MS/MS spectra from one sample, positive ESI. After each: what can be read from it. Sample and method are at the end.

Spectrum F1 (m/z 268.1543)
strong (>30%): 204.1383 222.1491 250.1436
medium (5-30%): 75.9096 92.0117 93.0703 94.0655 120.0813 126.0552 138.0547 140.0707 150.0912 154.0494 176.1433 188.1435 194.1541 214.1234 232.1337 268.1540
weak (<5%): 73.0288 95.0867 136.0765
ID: Likely formula C14H21NO4 ([M+H]+, ion C14H22NO4+). Retention 594 s.
Fragment ions: 73.0288: C3H5O2+; 93.0703: C7H9+; 94.0655: C6H8N+; 95.0867: C7H11+; 120.0813: C8H10N+; 126.0552: C6H8NO2+; 136.0765: C8H10NO+; 138.0547: C7H8NO2+; 140.0707: C7H10NO2+; 150.0912: C9H12NO+; 176.1433: C12H18N+; 188.1435: C13H18N+; 194.1541: C12H20NO+; 204.1383: C13H18NO+; 214.1234: C14H16NO+; 222.1491: C13H20NO2+; 232.1337: C14H18NO2+; 268.1540: precursor
Candidates for C14H21NO4 [M+H]+, with the chance of each: CCCCCC1C(C(=O)O)=C(C)NC(C)=C1C(=O)O (0.11); Fuzanin F, CC1=CC(O)CN2C(=O)OC(C=CCCC(C)O)C12 (0.08); not listed (0.81)

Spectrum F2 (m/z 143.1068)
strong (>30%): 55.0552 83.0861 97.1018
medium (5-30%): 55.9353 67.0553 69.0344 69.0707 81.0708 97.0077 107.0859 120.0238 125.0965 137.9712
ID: [M+H]+ of C8H14O2; best candidate, uncertain: gamma-Octanolactone, CCCCC1CCC(=O)O1. Likely class: Lactones. Retention 510 s.
Fragment ions: 55.0552: C4H7+; 67.0553: C5H7+; 69.0344: C4H5O+; 69.0707: C5H9+; 81.0708: C6H9+; 83.0861: C6H11+; 97.1018: C7H13+; 107.0859: C8H11+; 125.0965: C8H13O+
Candidates for C8H14O2 [M+H]+, with the chance of each: gamma-Octanolactone, CCCCC1CCC(=O)O1 (0.51); CCCC1CCCC(=O)O1 (0.17); not listed (0.32)

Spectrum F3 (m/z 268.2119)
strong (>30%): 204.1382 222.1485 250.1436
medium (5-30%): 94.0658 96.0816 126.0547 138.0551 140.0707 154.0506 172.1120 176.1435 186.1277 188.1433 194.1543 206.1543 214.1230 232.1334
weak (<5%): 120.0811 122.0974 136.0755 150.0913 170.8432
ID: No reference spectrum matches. No formula scored well. By mass alone: 96.0816 C6H10N+, 94.0658 C6H8N+. Retention 597 s.

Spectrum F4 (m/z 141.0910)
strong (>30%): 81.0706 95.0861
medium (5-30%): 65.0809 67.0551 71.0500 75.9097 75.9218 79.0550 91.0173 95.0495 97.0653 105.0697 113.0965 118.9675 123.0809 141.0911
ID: Ion formula C8H13O2+; adduct and structure open. A better scan would help confirm this. Retention 598 s.
Fragment ions: 67.0551: C5H7+; 71.0500: C4H7O+; 79.0550: C6H7+; 81.0706: C6H9+; 95.0495: C6H7O+; 95.0861: C7H11+; 97.0653: C6H9O+; 105.0697: C8H9+; 113.0965: C7H13O+; 123.0809: C8H11O+; 141.0911: precursor
Candidates, with the chance of each: 5-Oxooctanoic acid, CCCC(=O)CCCC(=O)O as [M+H-H2O]+ (0.08); 4-methyl-5-propyl-3H-furan-2-one, CCCC1=C(C)CC(=O)O1 as [M+H]+ (0.04); 2,2,4,4-Tetramethylcyclobutanedione, CC1(C)C(=O)C(C)(C)C1=O as [M+H]+ (0.04); not listed (0.84)

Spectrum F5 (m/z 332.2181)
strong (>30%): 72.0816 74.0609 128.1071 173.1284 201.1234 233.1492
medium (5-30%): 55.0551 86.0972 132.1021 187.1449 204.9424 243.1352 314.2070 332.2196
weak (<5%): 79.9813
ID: Likely formula C15H29N3O5 ([M+H]+, ion C15H30N3O5+). Retention 511 s.
Fragment ions: 55.0551: C4H7+; 72.0816: C4H10N+; 74.0609: C3H8NO+; 86.0972: C5H12N+; 128.1071: C7H14NO+; 132.1021: C6H14NO2+; 173.1284: C8H17N2O2+; 187.1449: C9H19N2O2+; 201.1234: C9H17N2O3+; 243.1352: C11H19N2O4+; 332.2196: precursor
Candidates for C15H29N3O5 [M+H]+, with the chance of each: Val-Thr-Leu, CC(C)CC(NC(=O)C(NC(=O)C(N)C(C)C)C(C)O)C(=O)O (0.16); Val-Thr-Ile, CCC(C)C(NC(=O)C(NC(=O)C(N)C(C)C)C(C)O)C(=O)O (0.06); not listed (0.78)

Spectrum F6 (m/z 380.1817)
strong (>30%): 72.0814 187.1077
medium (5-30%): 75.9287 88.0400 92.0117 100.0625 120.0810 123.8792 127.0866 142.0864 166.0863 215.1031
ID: Tentatively Asp-Val-Phe, CC(C)C(NC(=O)C(N)CC(=O)O)C(=O)NC(Cc1ccccc1)C(=O)O or a related isomer (C18H25N3O6, [M+H]+). Likely class: Polypeptides. Retention 579 s.
Fragment ions: 72.0814: C4H10N+; 88.0400: C3H6NO2+; 120.0810: C8H10N+; 127.0866: C6H11N2O+; 142.0864: C7H12NO2+; 166.0863: C9H12NO2+; 187.1077: C8H15N2O3+; 215.1031: C9H15N2O4+
Candidates for C18H25N3O6 [M+H]+, with the chance of each: Asp-Val-Phe, CC(C)C(NC(=O)C(N)CC(=O)O)C(=O)NC(Cc1ccccc1)C(=O)O (0.66); not listed (0.34)

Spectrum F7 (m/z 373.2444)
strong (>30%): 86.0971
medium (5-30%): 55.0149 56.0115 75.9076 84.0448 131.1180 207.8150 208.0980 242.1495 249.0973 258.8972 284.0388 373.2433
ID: Tentative composition C17H33N4O5+. Another ion of the same compound would help confirm this. Retention 594 s.
Fragment ions: 84.0448: C4H6NO+; 86.0971: C5H12N+; 131.1180: C6H15N2O+; 373.2433: precursor

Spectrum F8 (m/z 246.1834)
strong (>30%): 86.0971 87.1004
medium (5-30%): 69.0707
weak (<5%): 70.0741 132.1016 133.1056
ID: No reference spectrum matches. No formula scored well. By mass alone: 86.0971 C5H12N+, 69.0707 C5H9+. Retention 444 s.

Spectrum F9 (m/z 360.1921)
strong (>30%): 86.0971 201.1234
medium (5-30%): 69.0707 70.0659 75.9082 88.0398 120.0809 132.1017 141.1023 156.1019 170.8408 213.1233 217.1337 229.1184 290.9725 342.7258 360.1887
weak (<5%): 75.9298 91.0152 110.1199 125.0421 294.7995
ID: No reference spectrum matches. No formula scored well. By mass alone: 141.1023 C7H13N2O+, 120.0809 C8H10N+, 88.0398 C3H6NO2+, 86.0971 C5H12N+, 70.0659 C4H8N+. Retention 592 s.

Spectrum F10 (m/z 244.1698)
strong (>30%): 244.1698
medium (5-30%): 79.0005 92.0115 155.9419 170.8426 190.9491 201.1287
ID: Tentative composition C16H22NO+. Retention 623 s.

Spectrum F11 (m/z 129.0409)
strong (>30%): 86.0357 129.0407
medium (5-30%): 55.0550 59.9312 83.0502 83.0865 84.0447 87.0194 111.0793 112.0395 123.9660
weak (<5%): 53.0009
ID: Tentatively Terbuthylazine-TP MT24 (LM1), Nc1nc(O)nc(O)n1 or a related isomer (C3H4N4O2, [M+H]+). Retention 571 s.

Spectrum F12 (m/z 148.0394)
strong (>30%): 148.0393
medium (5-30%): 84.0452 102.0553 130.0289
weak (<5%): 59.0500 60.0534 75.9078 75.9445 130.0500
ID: Likely formula C8H5NO2 ([M+H]+, ion C8H6NO2+). Retention 589 s.

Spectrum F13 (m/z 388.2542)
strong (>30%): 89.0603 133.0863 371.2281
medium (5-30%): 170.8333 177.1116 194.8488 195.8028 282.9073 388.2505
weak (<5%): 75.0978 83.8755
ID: Likely Octaethylene glycol, OCCOCCOCCOCCOCCOCCOCCOCCO (C16H34O9, [M+NH4]+). Retention 521 s.
Fragment ions: 89.0603: C4H9O2+; 133.0863: C6H13O3+; 371.2281: C16H35O9+
Candidates for C16H34O9 [M+NH4]+, with the chance of each: Octaethylene glycol, OCCOCCOCCOCCOCCOCCOCCOCCO (0.90); not listed (0.10)

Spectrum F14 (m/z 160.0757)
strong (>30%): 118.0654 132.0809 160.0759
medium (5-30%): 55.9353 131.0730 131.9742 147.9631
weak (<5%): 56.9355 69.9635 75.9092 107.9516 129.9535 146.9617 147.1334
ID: Likely formula C10H9NO ([M+H]+, ion C10H10NO+). Likely class: Indoles and derivatives. Retention 516 s.
Fragment ions: 118.0654: C8H8N+; 132.0809: C9H10N+; 160.0759: precursor
Candidates for C10H9NO [M+H]+, with the chance of each: Indole-3-acetaldehyde, O=CCc1c[nH]c2ccccc12 (0.13); not listed (0.87)

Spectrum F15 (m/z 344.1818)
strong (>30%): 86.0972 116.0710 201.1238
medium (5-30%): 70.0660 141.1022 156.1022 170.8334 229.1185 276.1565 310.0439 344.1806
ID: Tentatively Asp-Ile-Pro, CCC(C)C(NC(=O)C(N)CC(=O)O)C(=O)N1CCCC1C(=O)O or a related isomer (C15H25N3O6, [M+H]+). Likely class: Carboxylic acids and derivatives. Retention 447 s.
Fragment ions: 70.0660: C4H8N+; 86.0972: C5H12N+; 116.0710: C5H10NO2+; 141.1022: C7H13N2O+; 156.1022: C8H14NO2+; 201.1238: C9H17N2O3+; 229.1185: C10H17N2O4+; 276.1565: C11H22N3O5+; 344.1806: precursor
Candidates for C15H25N3O6 [M+H]+, with the chance of each: Asp-Ile-Pro, CCC(C)C(NC(=O)C(N)CC(=O)O)C(=O)N1CCCC1C(=O)O (0.58); Asp-Leu-Pro, CC(C)CC(NC(=O)C(N)CC(=O)O)C(=O)N1CCCC1C(=O)O (0.05); not listed (0.37)

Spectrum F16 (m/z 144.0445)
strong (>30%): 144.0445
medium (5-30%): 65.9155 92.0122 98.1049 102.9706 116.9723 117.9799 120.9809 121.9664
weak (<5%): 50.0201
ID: Likely inorganic or metal-containing ion. Retention 650 s.

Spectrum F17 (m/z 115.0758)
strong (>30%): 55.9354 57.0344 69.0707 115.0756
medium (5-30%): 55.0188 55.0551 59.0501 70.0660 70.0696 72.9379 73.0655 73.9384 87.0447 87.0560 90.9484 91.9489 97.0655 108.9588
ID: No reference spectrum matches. No formula scored well. Neutral losses: H2O to 97.0655, C2H4 to 87.0447, C2H2O to 73.0655, CH2O2 to 69.0707. By mass alone: 97.0655 C6H9O+, 87.0560 C3H7N2O+, 87.0447 C4H7O2+, 73.0655 C4H9O+. Retention 513 s.

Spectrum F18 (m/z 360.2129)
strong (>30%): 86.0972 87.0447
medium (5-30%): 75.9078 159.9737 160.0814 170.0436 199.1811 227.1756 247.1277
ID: Likely formula C16H29N3O6 ([M+H]+, ion C16H30N3O6+). Retention 424 s.
Fragment ions: 86.0972: C5H12N+; 87.0447: C4H7O2+; 199.1811: C11H23N2O+; 227.1756: C12H23N2O2+
Candidates for C16H29N3O6 [M+H]+, with the chance of each: Ile-Ile-Asp, CCC(C)C(N)C(=O)NC(C(=O)NC(CC(=O)O)C(=O)O)C(C)CC (0.11); Ile-Leu-Asp, CCC(C)C(N)C(=O)NC(CC(C)C)C(=O)NC(CC(=O)O)C(=O)O (0.09); Leu-Ile-Asp, CCC(C)C(NC(=O)C(N)CC(C)C)C(=O)NC(CC(=O)O)C(=O)O (0.08); Leu-Leu-Asp, CC(C)CC(N)C(=O)NC(CC(C)C)C(=O)NC(CC(=O)O)C(=O)O (0.06); not listed (0.66)

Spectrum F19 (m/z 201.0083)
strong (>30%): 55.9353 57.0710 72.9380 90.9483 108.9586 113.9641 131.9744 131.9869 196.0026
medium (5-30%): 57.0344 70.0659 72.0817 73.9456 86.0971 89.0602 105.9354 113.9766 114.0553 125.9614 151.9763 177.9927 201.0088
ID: Likely inorganic or metal-containing ion. Retention 467 s.

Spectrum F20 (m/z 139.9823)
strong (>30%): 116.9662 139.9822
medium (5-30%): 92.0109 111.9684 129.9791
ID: Likely inorganic or metal-containing ion. Retention 515 s.

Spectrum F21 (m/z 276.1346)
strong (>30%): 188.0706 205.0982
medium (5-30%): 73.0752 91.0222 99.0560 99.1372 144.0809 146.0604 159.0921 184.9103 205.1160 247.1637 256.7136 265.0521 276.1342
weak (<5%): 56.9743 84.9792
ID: Likely Alanyl-tryptophan, CC(N)C(=O)NC(Cc1c[nH]c2ccccc12)C(=O)O or a close isomer (C14H17N3O3, [M+H]+). Likely class: Carboxylic acids and derivatives. Retention 453 s.
Fragment ions: 99.0560: C4H7N2O+; 144.0809: C10H10N+; 146.0604: C9H8NO+; 159.0921: C10H11N2+; 188.0706: C11H10NO2+; 205.0982: C11H13N2O2+; 276.1342: precursor
Candidates for C14H17N3O3 [M+H]+, with the chance of each: Alanyl-tryptophan, CC(N)C(=O)NC(Cc1c[nH]c2ccccc12)C(=O)O (0.71); not listed (0.29)

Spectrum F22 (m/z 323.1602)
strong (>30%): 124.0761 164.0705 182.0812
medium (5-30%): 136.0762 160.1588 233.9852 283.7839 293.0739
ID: Tentative composition C16H23N2O5+. Retention 647 s.
Fragment ions: 124.0761: C7H10NO+; 136.0762: C8H10NO+; 164.0705: C9H10NO2+; 182.0812: C9H12NO3+

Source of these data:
Mass spectrometer: Q Exactive
Material: sewage sludge
Method: iterative inclusion list acquisition
Dataset: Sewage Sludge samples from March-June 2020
